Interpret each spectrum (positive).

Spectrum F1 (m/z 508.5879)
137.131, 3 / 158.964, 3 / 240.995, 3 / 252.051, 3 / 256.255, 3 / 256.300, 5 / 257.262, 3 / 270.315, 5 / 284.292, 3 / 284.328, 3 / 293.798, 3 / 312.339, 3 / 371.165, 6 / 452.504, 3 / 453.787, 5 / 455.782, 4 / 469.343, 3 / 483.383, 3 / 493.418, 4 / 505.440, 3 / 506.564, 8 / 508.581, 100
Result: Ion formula probably C35H74N+. A better scan would help confirm this. RT 11.5 min.

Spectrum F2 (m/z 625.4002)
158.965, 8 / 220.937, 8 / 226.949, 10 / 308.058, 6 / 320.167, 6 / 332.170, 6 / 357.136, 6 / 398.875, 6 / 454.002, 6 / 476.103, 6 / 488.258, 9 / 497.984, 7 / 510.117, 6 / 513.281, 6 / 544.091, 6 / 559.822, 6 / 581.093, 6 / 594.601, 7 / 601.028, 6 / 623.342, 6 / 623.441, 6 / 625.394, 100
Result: Ion formula probably C32H58NaO10+. This ion alone may not settle the call. RT 5.3 min.

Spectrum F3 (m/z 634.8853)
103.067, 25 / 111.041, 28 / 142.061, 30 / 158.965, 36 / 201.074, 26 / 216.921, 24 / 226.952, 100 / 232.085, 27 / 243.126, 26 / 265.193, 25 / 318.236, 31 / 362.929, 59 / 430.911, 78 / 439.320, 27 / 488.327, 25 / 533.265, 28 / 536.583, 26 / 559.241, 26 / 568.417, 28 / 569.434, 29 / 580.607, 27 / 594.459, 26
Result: Reads as inorganic or metal-containing ion. A better scan would help confirm this. (p = 0.76). RT 10.3 min.

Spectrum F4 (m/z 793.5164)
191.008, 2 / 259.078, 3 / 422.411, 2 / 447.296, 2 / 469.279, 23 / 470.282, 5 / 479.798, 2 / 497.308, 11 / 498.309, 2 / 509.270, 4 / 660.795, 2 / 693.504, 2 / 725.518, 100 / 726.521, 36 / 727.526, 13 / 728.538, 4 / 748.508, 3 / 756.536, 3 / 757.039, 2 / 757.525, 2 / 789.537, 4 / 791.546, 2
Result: A weak lead: PA 40:3, C43H79O8P, [M+K]+. This ion alone may not settle the call. (p = 0.55). RT 12.5 min.

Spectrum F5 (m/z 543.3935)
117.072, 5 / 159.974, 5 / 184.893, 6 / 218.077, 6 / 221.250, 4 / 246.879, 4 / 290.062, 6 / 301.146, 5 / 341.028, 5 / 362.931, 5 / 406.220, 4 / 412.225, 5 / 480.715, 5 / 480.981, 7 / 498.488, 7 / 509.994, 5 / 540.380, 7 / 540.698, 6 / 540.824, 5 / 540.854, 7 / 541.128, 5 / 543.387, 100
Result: Ion formula probably C28H56NaO8+. This ion alone may not settle the call. RT 8.6 min.

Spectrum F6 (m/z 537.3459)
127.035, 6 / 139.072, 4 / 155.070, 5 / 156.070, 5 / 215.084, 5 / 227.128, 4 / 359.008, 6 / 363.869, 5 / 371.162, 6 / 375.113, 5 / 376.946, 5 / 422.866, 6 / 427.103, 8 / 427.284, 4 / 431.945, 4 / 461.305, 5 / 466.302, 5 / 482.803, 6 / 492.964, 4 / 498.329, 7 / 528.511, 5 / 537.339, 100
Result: Ion formula probably C28H50NaO8+. A better scan would help confirm this. RT 5.3 min.

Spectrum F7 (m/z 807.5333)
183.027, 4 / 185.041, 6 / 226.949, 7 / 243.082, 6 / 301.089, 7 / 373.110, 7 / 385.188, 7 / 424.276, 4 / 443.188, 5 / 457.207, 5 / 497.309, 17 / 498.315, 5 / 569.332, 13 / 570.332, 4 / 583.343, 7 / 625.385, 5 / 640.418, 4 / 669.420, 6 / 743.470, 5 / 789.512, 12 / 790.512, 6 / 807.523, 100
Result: Ion formula probably C44H81KO8P+. This ion alone may not settle the call. RT 9.9 min.

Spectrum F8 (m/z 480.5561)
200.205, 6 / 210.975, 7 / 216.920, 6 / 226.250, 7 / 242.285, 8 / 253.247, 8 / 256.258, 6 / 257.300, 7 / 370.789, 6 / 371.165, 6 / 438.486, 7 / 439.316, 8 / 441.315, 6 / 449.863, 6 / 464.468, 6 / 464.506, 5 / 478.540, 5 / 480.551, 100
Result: Ion formula probably C33H70N+. A better scan would help confirm this. RT 11.8 min.

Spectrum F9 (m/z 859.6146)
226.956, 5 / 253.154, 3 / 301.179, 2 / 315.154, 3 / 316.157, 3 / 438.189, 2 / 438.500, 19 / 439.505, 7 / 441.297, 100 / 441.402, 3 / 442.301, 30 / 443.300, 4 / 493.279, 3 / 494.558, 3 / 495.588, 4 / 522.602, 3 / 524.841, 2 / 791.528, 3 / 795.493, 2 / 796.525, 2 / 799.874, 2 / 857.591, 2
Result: The ion is C52H84NaO8+. A better scan would help confirm this. (p = 0.91). RT 10.7 min.
Structure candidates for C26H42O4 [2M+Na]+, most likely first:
  Diisononyl phthalate, CC(C)CCCCCCOC(=O)c1ccccc1C(=O)OCCCCCCC(C)C, p=0.30
  Bis(3,5,5-trimethylhexyl) phthalate, CC(CCOC(=O)c1ccccc1C(=O)OCCC(C)CC(C)(C)C)CC(C)(C)C, p=0.09
  Dinonyl phthalate, CCCCCCCCCOC(=O)c1ccccc1C(=O)OCCCCCCCCC, p=0.08
  bis(2,4-dimethylheptyl) benzene-1,2-dicarboxylate, CCCC(C)CC(C)COC(=O)c1ccccc1C(=O)OCC(C)CC(C)CCC, p=0.06
  bis(2,6-dimethylheptyl) benzene-1,2-dicarboxylate, CC(C)CCCC(C)COC(=O)c1ccccc1C(=O)OCC(C)CCCC(C)C, p=0.03
  none of these, p=0.44

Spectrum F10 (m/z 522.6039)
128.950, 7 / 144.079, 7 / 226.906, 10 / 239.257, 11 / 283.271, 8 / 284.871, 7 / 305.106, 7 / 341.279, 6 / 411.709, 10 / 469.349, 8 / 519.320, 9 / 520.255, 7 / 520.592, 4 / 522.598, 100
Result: Ion formula probably C36H76N+. A better scan would help confirm this. RT 8.1 min.

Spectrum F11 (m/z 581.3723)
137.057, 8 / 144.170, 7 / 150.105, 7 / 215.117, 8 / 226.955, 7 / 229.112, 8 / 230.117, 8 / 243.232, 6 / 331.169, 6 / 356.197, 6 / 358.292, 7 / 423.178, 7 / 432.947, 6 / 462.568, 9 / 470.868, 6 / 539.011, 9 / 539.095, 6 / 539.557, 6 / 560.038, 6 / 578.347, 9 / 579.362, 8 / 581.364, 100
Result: Ion formula probably C30H54NaO9+. This ion alone may not settle the call. RT 5.3 min.

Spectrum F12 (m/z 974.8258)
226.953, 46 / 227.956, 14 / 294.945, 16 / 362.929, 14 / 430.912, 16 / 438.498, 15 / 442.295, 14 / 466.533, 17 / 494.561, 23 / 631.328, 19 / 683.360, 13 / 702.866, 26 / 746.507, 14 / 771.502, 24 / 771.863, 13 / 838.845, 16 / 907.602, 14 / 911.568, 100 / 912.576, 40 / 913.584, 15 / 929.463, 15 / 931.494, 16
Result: Ion formula probably C63H108NO6+. A better scan would help confirm this. Much of the strong signal is not assigned to this ion. RT 10.6 min.

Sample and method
Source: Cyanobacteria
Mass spectrometer: maXis
Preparation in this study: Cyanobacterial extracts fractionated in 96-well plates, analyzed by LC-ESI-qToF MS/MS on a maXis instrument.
Run details: method: LC-ESI-qToF MS/MS, maXis
Title: Cyanobacteria
MassIVE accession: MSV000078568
